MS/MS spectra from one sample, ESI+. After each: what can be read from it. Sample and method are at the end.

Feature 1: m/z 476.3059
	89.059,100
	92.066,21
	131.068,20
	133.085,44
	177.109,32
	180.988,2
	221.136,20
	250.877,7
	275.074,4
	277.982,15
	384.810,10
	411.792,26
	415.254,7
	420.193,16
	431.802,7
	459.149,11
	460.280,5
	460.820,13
Likely decaethylene glycol, OCCOCCOCCOCCOCCOCCOCCOCCOCCOCCO (C20H42O11, [M+NH4]+). Some main peaks are unassigned, so the spectrum may be mixed. Retention time: 3.2 min.

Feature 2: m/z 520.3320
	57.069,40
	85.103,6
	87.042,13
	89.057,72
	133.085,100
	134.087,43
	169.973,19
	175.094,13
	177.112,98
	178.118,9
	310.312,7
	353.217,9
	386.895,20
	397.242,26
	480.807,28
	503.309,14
Ion formula probably C22H50NO12+. A better scan would help confirm this. Retention time: 2.9 min.

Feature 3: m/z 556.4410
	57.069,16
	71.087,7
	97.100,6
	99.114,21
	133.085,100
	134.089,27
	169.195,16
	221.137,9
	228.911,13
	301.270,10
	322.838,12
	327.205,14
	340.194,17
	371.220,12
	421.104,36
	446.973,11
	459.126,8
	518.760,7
Likely Octaethylene glycol monododecyl ether, CCCCCCCCCCCCOCCOCCOCCOCCOCCOCCOCCOCCO or a close isomer (C28H58O9, [M+NH4]+). Some main peaks are unassigned, so the spectrum may be mixed. Retention time: 2.9 min.

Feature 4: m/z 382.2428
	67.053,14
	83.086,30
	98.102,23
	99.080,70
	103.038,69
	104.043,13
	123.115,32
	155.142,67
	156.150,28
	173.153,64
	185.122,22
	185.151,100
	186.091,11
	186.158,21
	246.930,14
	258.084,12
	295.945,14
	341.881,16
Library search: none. No formula scored well. Small ions: 103.038 C4H7O3+, 83.086 C6H11+, 67.053 C5H7+. Retention time: 3.4 min.

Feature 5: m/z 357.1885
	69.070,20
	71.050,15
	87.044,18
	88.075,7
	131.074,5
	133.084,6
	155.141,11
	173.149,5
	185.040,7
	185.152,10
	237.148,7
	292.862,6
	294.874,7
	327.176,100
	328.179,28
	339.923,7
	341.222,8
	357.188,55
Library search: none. No formula scored well. Small ions: 88.075 C4H10NO+, 87.044 C4H7O2+, 71.050 C4H7O+, 69.070 C5H9+. Retention time: 3.3 min.

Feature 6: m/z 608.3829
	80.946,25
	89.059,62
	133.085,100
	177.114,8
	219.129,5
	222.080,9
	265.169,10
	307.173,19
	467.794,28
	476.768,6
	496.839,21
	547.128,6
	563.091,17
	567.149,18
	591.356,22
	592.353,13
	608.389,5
Ion formula probably C26H58NO14+. Retention time: 2.8 min.

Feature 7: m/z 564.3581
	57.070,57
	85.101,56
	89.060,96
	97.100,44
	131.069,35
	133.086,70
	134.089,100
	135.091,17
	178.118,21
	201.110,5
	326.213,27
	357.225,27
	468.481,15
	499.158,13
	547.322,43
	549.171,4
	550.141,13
Ion formula probably C24H54NO13+. Retention time: 3.1 min.

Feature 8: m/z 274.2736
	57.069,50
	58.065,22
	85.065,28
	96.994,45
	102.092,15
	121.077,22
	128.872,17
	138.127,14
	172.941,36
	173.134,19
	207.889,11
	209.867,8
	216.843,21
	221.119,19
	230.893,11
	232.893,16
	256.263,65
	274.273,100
Ion C16H36NO2+, likely [M+H]+ of C16H35NO2; structure open. Retention time: 3.0 min.

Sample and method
Source: Tunicata
Acquired on: 6545 Q-TOF LC/MS
Preparation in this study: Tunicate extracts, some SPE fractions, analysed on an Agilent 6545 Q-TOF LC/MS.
Method: Agilent 6545 Q-TOF LC/MS
Material: tunicate
Study: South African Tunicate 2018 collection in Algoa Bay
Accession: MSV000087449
